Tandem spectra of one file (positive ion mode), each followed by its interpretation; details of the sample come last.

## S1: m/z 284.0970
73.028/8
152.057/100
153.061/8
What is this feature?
[M+H]+ of C10H13N5O5; a weak lead is Guanosine, Nc1nc2c(ncn2C2OC(CO)C(O)C2O)c(=O)[nH]1 or something close to it. Retention 8.6 min. CE 20.
Possible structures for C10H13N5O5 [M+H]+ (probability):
- 13% Guanosine, Nc1nc2c(ncn2C2OC(CO)C(O)C2O)c(=O)[nH]1
- 5% Crotonoside, Nc1nc(O)nc2c1ncn2C1OC(CO)C(O)C1O
- 82% none of these
Assigned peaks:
- 73.028: C3H5O2+
- 152.057: C5H6N5O+

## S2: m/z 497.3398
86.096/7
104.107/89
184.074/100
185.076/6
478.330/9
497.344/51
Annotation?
Tentative composition C24H51NO7P+. The selected precursor is its M+1 isotope peak. Retention 8.5 min. CE 20.

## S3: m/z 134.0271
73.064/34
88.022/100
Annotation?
Tentative composition C4H8NO2S+. Retention 8.7 min. CE 20.
Possible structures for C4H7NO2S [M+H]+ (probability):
- 11% Thiazolidine-4-carboxylic acid, O=C(O)C1CSCN1
- 4% 1,3-thiazolidine-2-carboxylic acid, O=C(O)C1NCCS1
- 85% none of these
Assigned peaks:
- 88.022: C3H6NS+ (CH2O2 lost)

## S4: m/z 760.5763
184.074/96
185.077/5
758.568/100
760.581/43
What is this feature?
Likely the lipid PC 34:2 (C42H80NO8P, [M+H]+). The selected precursor is its M+2 isotope peak. Retention 8.5 min. CE 20.

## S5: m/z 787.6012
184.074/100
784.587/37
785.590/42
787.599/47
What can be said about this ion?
Tentative composition C44H85NO8P+. The selected precursor is its M+1 isotope peak. Retention 8.6 min. CE 20.

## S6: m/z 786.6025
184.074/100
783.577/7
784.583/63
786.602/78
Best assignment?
Tentative composition C44H85NO8P+. Retention 8.8 min. CE 20.
Assigned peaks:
- 184.074: C5H15NO4P+
- 786.602: C44H85NO8P+ (precursor)

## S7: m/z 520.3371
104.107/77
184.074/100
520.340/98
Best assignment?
A weak lead: LPC 18:2, C26H50NO7P, [M+H]+. Retention 8.7 min. CE 20.
Assigned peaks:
- 104.107: C5H14NO+
- 184.074: C5H15NO4P+
- 520.340: C26H51NO7P+ (precursor)

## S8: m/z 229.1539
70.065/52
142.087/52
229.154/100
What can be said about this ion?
Tentatively Tmap, CC(C(=O)N1CCCC1C(=O)[O-])[N+](C)(C)C (C11H21N2O3, [M]+). This scan alone may not settle the call. Retention 8.9 min. CE 20.
Possible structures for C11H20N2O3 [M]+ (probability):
- 65% Tmap, CC(C(=O)N1CCCC1C(=O)[O-])[N+](C)(C)C
- 35% none of these
Assigned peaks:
- 70.065: C4H8N+
- 142.087: C7H12NO2+ (C4H9NO lost)
- 229.154: C11H21N2O3+ (precursor)

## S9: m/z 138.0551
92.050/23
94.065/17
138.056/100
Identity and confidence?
Ion formula C7H8NO2+; adduct and structure open. Retention 8.5 min. CE 20.
Assigned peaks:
- 92.050: C6H6N+ (CH2O2 lost)
- 94.065: C6H8N+ (CO2 lost)
- 138.056: C7H8NO2+ (precursor)

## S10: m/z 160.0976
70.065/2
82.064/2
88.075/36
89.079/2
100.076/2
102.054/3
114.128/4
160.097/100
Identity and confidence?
Likely formula C7H13NO3 ([M+H]+, ion C7H14NO3+). Retention 8.6 min. CE 20.
Assigned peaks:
- 70.065: C4H8N+ (C3H6O3 lost)
- 82.064: C5H8N+ (C2H6O3 lost)
- 88.075: C4H10NO+ (C3H4O2 lost)
- 100.076: C5H10NO+ (C2H4O2 lost)
- 102.054: C4H8NO2+ (C3H6O lost)
- 160.097: C7H14NO3+ (precursor)

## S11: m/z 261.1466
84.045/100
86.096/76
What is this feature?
Likely formula C11H20N2O5 ([M+H]+, ion C11H21N2O5+). This scan alone may not settle the call. Retention 8.5 min. CE 20.
Possible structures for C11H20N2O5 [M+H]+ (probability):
- 10% gamma-Glutamylleucine, CC(C)CC(NC(=O)CCC(N)C(=O)O)C(=O)O
- 4% gamma-Glu-Ile, CCC(C)C(NC(=O)CCC(N)C(=O)O)C(=O)O
- 86% none of these
Assigned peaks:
- 84.045: C4H6NO+
- 86.096: C5H12N+

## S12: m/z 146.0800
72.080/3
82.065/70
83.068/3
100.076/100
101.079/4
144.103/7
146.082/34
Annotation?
Likely formula C6H11NO3 ([M+H]+, ion C6H12NO3+). This scan alone may not settle the call. Retention 8.8 min. CE 20.
Possible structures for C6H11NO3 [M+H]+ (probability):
- 24% CN1CC(O)CC1C(=O)O
- 7% O=C(O)C1CCC(O)CN1
- 69% none of these
Assigned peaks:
- 82.065: C5H8N+ (CH2O2 + H2O lost)
- 100.076: C5H10NO+ (CH2O2 lost)
- 146.082: C6H12NO3+ (precursor)

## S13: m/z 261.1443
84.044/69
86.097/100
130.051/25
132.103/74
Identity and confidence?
[M+H]+ of C11H20N2O5; a weak lead is gamma-Glutamylleucine, CC(C)CC(NC(=O)CCC(N)C(=O)O)C(=O)O or something close to it. Retention 8.6 min. CE 20.
Possible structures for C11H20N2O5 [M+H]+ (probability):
- 57% gamma-Glutamylleucine, CC(C)CC(NC(=O)CCC(N)C(=O)O)C(=O)O
- 15% gamma-Glu-Ile, CCC(C)C(NC(=O)CCC(N)C(=O)O)C(=O)O
- 8% 2-[[(4S)-4-amino-4-carboxybutanoyl]amino]hexanoic acid, CCCCC(NC(=O)CCC(N)C(=O)O)C(=O)O
- 20% none of these
Assigned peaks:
- 84.044: C4H6NO+
- 86.097: C5H12N+
- 130.051: C5H8NO3+
- 132.103: C6H14NO2+

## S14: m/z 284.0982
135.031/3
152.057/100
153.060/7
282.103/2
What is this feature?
[M+H]+ of C10H13N5O5; a weak lead is Guanosine, Nc1nc2c(ncn2C2OC(CO)C(O)C2O)c(=O)[nH]1 or something close to it. Retention 8.7 min. CE 20.
Possible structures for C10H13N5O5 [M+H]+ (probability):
- 13% Guanosine, Nc1nc2c(ncn2C2OC(CO)C(O)C2O)c(=O)[nH]1
- 5% Crotonoside, Nc1nc(O)nc2c1ncn2C1OC(CO)C(O)C1O
- 82% none of these
Assigned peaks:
- 152.057: C5H6N5O+

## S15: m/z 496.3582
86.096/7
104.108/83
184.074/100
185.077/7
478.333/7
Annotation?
Small ions: 104.108 C5H14NO+, 86.096 C5H12N+. No confident formula. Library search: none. Retention 8.6 min. CE 20.

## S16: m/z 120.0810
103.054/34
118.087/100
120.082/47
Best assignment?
Ion formula C8H10N+; adduct and structure open. This scan alone may not settle the call. Some main peaks are unassigned, so the spectrum may be mixed. Retention 8.8 min. CE 20.

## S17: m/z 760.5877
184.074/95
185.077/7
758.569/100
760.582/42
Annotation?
Ion formula C42H83NO8P+; adduct and structure open. Retention 8.5 min. CE 20.

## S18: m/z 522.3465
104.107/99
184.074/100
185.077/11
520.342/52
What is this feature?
A weak lead: LPC 18:2, C26H50NO7P, [M+H]+. The selected precursor is its M+2 isotope peak. Retention 8.7 min. CE 20.

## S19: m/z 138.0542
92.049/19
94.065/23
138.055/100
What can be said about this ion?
Ion formula C7H8NO2+; adduct and structure open. This scan alone may not settle the call. Retention 8.5 min. CE 20.
Assigned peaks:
- 92.049: C6H6N+ (CH2O2 lost)
- 94.065: C6H8N+ (CO2 lost)
- 138.055: C7H8NO2+ (precursor)

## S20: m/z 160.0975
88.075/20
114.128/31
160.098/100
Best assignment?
Ion formula C7H14NO3+; adduct and structure open. This scan alone may not settle the call. Retention 8.5 min. CE 20.

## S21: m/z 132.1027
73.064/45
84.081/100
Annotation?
Tentative composition C6H14NO2+. Retention 8.6 min. CE 20.
Assigned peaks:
- 73.064: C4H9O+ (C2H5NO lost)
- 84.081: C5H10N+ (CH4O2 lost)

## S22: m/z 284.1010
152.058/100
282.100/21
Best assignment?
[M+H]+ of C10H13N5O5; a weak lead is Guanosine, Nc1nc2c(ncn2C2OC(CO)C(O)C2O)c(=O)[nH]1 or something close to it. This scan alone may not settle the call. Retention 8.6 min. CE 20.
Possible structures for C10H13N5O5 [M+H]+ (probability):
- 12% Guanosine, Nc1nc2c(ncn2C2OC(CO)C(O)C2O)c(=O)[nH]1
- 5% Crotonoside, Nc1nc(O)nc2c1ncn2C1OC(CO)C(O)C1O
- 83% none of these
Assigned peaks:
- 152.058: C5H6N5O+

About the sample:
Organism: Homo sapiens
Mass spectrometer: Bruker Impact II QqTOF
Study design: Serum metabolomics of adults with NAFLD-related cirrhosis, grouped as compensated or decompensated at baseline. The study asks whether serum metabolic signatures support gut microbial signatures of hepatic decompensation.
This injection: clinical group: compensated NAFLD-related cirrhosis; method: HILIC; SeQuant ZIC-pHILIC Column; Bruker Impact II QqTOF; material: serum; chromatography: HILIC; SeQuant ZIC-pHILIC Column
Dataset: Cirrhosis-related metabolomics study
Accession: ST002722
